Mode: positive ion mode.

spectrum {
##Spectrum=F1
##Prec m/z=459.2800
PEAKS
457.279	49
457.236	55
320.105	64
261.115	67
255.120	93
253.139	143
253.104	126
251.125	100
249.111	150 <C14H17O4+>
249.073	61
246.135	58
233.074	128
227.125	96
219.104	50 <C13H15O3+>
215.060	97
207.105	50
177.112	175 <C8H17O4+>
133.085	927 <C6H13O3+>
102.093	65
98.976	82
90.063	51
89.060	1000 <C4H9O2+>
}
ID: [M+H]+ of C20H42O11, probably decaethylene glycol, OCCOCCOCCOCCOCCOCCOCCOCCOCCOCCO. This scan alone may not settle the call. RT = 186 s.
Structure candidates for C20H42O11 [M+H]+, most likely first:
0.76 decaethylene glycol, OCCOCCOCCOCCOCCOCCOCCOCCOCCOCCO
0.24 something else

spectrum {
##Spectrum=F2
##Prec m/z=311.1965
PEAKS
311.197	1000 <precursor>
309.168	64
309.129	62
295.041	75
294.191	55
293.186	579 <C16H25N2O3+ (loss of H2O)>
277.034	51
275.177	41 <C16H23N2O2+ (loss of 2 H2O)>
267.089	41
249.069	38
235.088	62
233.043	39
231.054	74
217.070	48
215.022	40
211.144	200 <C11H19N2O2+ (loss of C5H8O2)>
194.138	89
193.133	653 <C11H17N2O+ (loss of C5H10O3)>
181.049	55 <C9H9O4+ (loss of C7H18N2)>
165.138	173 <C10H17N2+ (loss of C6H10O4)>
149.059	189 <C9H9O2+ (loss of C7H18N2O2)>
105.032	81 <C7H5O+>
}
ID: Best ion formula, uncertain: C16H27N2O4+. This scan alone may not settle the call. RT = 182 s

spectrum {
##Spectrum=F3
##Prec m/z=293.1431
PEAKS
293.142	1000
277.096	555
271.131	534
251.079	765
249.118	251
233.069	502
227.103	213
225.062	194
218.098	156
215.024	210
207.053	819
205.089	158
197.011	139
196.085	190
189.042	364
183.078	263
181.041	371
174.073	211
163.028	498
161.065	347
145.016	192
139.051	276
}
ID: Probably not a sample metabolite as such: calcium adduct ion, CaC15H25O3+. RT = 198 s

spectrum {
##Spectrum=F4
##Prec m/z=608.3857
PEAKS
591.361	58 <C26H55O14+ (loss of NH3)>
563.180	77
367.210	34
365.137	100
337.103	31
319.106	31
291.122	34
268.160	132
267.156	1000 <C15H23O4+>
221.138	31
177.112	137 <C8H17O4+>
133.085	300 <C6H13O3+>
89.059	181 <C4H9O2+>
}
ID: [M+NH4]+ of C26H54O14, probably HO-PEG13-OH, OCCOCCOCCOCCOCCOCCOCCOCCOCCOCCOCCOCCOCCO. Likely class: Organooxygen compounds. RT = 204 s.
Structure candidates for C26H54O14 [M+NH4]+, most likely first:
0.71 HO-PEG13-OH, OCCOCCOCCOCCOCCOCCOCCOCCOCCOCCOCCOCCOCCO
0.29 something else

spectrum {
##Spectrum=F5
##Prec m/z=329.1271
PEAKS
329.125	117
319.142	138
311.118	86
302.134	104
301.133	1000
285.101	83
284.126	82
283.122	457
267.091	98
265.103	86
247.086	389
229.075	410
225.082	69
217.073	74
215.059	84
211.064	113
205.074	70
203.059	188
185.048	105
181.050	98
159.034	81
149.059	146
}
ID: Neutral losses: CO to 301.133, CH2O2 to 283.122. Ranked ion formulas (unconfirmed): C15H22ClN2O4+, score 0.16. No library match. RT = 201 s

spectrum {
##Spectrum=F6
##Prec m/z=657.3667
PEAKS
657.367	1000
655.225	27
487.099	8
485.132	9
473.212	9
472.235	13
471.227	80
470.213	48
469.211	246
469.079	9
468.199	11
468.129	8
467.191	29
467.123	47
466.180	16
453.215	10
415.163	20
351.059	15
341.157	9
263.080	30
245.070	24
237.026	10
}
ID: Composition C28H58NaO15+; not identified further. This ion alone may not settle the call. RT = 209 s

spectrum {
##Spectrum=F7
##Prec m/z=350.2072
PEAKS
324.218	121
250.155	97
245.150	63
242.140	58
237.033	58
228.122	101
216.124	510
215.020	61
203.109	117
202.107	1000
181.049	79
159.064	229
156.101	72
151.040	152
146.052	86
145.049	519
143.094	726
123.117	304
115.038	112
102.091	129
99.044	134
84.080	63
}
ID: Small ions: 84.080 C5H10N+. Ranked ion formulas (unconfirmed): C18H28N3O4+, score 0.22. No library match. RT = 190 s

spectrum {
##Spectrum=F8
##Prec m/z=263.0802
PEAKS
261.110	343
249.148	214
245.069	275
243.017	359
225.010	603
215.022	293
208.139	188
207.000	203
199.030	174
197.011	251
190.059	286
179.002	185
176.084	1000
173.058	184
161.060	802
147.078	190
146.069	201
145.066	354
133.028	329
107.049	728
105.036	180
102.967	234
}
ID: Neutral losses: H2O to 245.069. Ranked ion formulas (unconfirmed): C9H16N2O5P+, score 0.29. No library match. RT = 214 s

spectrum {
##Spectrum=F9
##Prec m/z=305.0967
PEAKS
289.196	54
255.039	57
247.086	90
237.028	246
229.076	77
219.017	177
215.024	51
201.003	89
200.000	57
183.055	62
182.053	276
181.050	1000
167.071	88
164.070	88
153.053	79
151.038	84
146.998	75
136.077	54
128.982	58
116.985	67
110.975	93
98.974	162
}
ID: Probably not a sample metabolite as such: calcium adduct ion, CaC11H23NO4S+. RT = 197 s

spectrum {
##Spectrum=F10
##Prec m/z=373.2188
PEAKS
212.172	106
211.168	847 <C13H23O2+ (loss of C6H10O5)>
194.161	91
193.158	1000 <C13H21O+ (loss of C6H12O6)>
177.113	98 <C8H17O4+ (loss of C11H16O3)>
175.148	531 <C13H19+ (loss of C6H14O7)>
151.148	371 <C11H19+>
151.111	194 <C10H15O+>
149.132	124 <C11H17+>
137.095	356 <C9H13O+>
135.117	967 <C10H15+>
133.097	219
133.089	217
123.118	88 <C9H15+>
123.080	165 <C8H11O+>
121.100	89 <C9H13+>
119.087	133 <C9H11+>
109.101	905 <C8H13+>
107.084	189 <C8H11+>
107.048	202 <C7H7O+>
95.086	136 <C7H11+>
89.060	315 <C4H9O2+>
}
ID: Ion C19H33O7+, likely [M+H]+ of C19H32O7; structure open. Likely class: Fatty Acyls. RT = 214 s.
Structure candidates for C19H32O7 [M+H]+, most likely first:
0.12 CC1=CC(=O)CC(C)(C)C1CCC(C)OC1OC(CO)C(O)C(O)C1O
0.88 something else

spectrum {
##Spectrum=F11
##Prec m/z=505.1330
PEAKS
505.132	1000 <precursor>
365.084	47
341.052	24
337.102	15 <C18H18NaO5+ (loss of C4H8O7)>
333.060	17
293.140	19 <C16H21O5+>
291.036	85 <C10H11O10+>
273.030	26
267.157	95
266.147	15
265.142	89
261.110	67
249.107	21
237.028	19
233.079	16
220.035	17
183.054	14
182.053	44
181.049	340
162.029	51
153.057	17
151.039	17 <C8H7O3+>
}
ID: Best ion formula, uncertain: C22H26NaO12+. RT = 196 s.
Structure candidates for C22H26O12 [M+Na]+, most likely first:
0.11 4-Hydroxy-2-methoxyphenol 1-O-(6-O-syringoyl)glucoside, COc1cc(O)ccc1OC1OC(COC(=O)c2cc(OC)c(O)c(OC)c2)C(O)C(O)C1O
0.10 COc1cc(OC2OC(COC(=O)c3cc(OC)c(O)c(OC)c3)C(O)C(O)C2O)ccc1O
0.79 something else

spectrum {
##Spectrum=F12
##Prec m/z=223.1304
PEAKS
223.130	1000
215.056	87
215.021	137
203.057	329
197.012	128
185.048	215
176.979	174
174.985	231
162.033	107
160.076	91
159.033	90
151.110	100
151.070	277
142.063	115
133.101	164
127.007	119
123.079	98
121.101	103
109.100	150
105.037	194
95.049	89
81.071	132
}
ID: Best ion formula, uncertain: C13H19O3+. This scan alone may not settle the call. Much of the strong signal is not assigned to this ion. RT = 202 s

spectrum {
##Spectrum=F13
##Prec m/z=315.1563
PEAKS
315.157	58 <precursor>
277.096	37
270.206	40
263.078	34
261.047	44
252.196	47
251.080	49
245.069	80
240.084	59
233.069	57
207.057	44
203.056	32
193.131	46
181.049	215 <C9H9O4+ (loss of C10H14)>
171.061	31
167.069	44 <C9H11O3+ (loss of C10H12O)>
167.034	34
151.039	32
150.064	73
149.060	1000 <C9H9O2+ (loss of C10H14O2)>
105.033	297 <C7H5O+>
98.976	50
}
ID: Ion C19H23O4+, likely [M+H]+ of C19H22O4; structure open. This scan alone may not settle the call. RT = 205 s.
Structure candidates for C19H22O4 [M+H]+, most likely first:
0.10 2-(4-butoxyphenoxy)ethyl benzoate, CCCCOc1ccc(OCCOC(=O)c2ccccc2)cc1
0.05 2-[2-(1-phenylethoxy)ethoxy]ethyl benzoate, CC(OCCOCCOC(=O)c1ccccc1)c1ccccc1
0.03 2-[1-(4-ethylphenoxy)ethoxy]ethyl benzoate, CCc1ccc(OC(C)OCCOC(=O)c2ccccc2)cc1
0.82 something else

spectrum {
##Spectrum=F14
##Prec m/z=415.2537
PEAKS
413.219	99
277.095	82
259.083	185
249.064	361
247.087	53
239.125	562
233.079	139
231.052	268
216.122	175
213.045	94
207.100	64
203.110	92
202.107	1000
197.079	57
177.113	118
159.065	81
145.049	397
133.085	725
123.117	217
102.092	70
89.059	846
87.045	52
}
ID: Composition C18H39O10+; not identified further. Much of the strong signal is not assigned to this ion. RT = 179 s

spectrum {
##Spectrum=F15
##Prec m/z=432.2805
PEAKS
415.254	145 <C18H39O10+ (loss of NH3)>
275.079	53
249.064	238
233.075	49
232.058	31
231.055	202
221.139	40
213.044	77
178.116	50
177.112	349 <C8H17O4+>
134.089	61
133.086	994 <C6H13O3+>
90.062	55
89.059	1000 <C4H9O2+>
87.045	58 <C4H7O2+>
}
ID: [M+NH4]+ of C18H38O10, probably Nonaethylene glycol, OCCOCCOCCOCCOCCOCCOCCOCCOCCO. RT = 179 s.
Structure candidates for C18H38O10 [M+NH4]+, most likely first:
0.84 Nonaethylene glycol, OCCOCCOCCOCCOCCOCCOCCOCCOCCO
0.16 something else

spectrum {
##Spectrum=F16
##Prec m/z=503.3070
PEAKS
501.231	69
501.188	68
365.083	100
293.135	85
291.035	80
283.152	132
275.076	106 <C11H15O8+>
267.159	136 <C15H23O4+>
265.143	286 <C15H21O4+>
263.120	78
261.109	309
251.121	73
249.116	76
247.089	175
233.074	91
182.051	89
181.050	1000 <C9H9O4+>
167.070	63 <C9H11O3+>
163.070	64
162.029	127
133.086	59 <C6H13O3+>
123.039	62
}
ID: [M+H]+ of C22H46O12, probably undecaethylene glycol, OCCOCCOCCOCCOCCOCCOCCOCCOCCOCCOCCO. Likely class: Organooxygen compounds. This scan alone may not settle the call. RT = 195 s.
Structure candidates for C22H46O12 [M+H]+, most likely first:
0.79 undecaethylene glycol, OCCOCCOCCOCCOCCOCCOCCOCCOCCOCCOCCO
0.21 something else

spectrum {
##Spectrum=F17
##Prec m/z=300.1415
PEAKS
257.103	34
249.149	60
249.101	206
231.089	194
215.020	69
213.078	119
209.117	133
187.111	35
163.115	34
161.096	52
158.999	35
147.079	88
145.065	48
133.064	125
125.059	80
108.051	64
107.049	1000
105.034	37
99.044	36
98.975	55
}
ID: Ranked ion formulas (unconfirmed): C14H22NO6+, score 0.19. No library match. RT = 215 s

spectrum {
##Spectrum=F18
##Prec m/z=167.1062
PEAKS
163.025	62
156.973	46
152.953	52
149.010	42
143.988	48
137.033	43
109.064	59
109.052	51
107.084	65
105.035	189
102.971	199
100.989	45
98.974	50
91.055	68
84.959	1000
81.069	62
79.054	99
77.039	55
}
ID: Best ion formula, uncertain: C10H15O2+. This scan alone may not settle the call. Much of the strong signal is not assigned to this ion. RT = 182 s

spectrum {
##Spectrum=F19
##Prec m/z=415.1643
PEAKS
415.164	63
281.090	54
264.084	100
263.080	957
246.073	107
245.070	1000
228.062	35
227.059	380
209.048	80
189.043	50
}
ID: Ranked ion formulas (unconfirmed): C17H27N4O6S+, score 0.09. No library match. RT = 212 s

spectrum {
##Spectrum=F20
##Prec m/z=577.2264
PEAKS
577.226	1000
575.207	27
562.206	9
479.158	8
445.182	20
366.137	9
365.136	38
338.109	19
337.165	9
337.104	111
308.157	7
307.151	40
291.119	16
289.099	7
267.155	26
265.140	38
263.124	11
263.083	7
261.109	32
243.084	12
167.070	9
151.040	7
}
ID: Neutral losses: C5H8O4 to 445.182. Ranked ion formulas (unconfirmed): C27H38NaO12+, score 0.10. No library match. RT = 208 s

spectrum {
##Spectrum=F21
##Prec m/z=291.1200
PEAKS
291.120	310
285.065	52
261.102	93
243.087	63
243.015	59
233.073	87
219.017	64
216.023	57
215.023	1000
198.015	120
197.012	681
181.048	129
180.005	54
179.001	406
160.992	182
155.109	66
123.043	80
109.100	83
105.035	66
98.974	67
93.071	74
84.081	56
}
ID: Small ions: 93.071 C7H9+, 84.081 C5H10N+. No formula scored well. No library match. RT = 191 s

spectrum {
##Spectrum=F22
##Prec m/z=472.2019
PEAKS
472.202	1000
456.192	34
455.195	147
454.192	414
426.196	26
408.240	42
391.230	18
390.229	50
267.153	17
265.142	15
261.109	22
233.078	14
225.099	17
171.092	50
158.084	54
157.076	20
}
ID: Neutral losses: H2O to 454.192. No formula scored well. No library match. RT = 193 s

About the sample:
Source: Homo sapiens
MS platform: impact
Study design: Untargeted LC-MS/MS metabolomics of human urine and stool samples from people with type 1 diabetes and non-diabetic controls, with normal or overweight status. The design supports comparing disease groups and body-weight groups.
Material: Urine
Method: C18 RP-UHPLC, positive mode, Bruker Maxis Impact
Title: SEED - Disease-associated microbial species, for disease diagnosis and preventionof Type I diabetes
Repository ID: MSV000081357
